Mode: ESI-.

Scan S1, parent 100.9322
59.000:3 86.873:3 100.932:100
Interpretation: Reads as inorganic or metal-containing ion. This scan alone may not settle the call. Estimated probability 0.78. tR 2261 s. CE 21.5.

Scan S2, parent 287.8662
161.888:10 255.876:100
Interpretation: Reads as inorganic or metal-containing ion. Estimated probability 0.80. tR 2261 s. CE 21.5.

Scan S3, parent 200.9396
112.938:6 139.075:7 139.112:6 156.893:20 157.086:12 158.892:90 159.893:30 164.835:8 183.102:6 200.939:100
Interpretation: Reads as inorganic or metal-containing ion. Estimated probability 0.80. The spectrum may be mixed. tR 2261 s. CE 21.5.

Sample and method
Organism or sample type: Solanum lycopersicum
MS platform: Thermo Q Exactive Plus Orbitrap
Preparation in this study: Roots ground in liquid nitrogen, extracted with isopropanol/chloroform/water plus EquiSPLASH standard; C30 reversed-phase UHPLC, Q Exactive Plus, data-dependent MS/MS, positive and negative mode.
Material: roots
Method: C30 reversed phase, negative mode
Treatment: hypoxia (48 h waterlogging)
Strain: Moneymaker
Extract: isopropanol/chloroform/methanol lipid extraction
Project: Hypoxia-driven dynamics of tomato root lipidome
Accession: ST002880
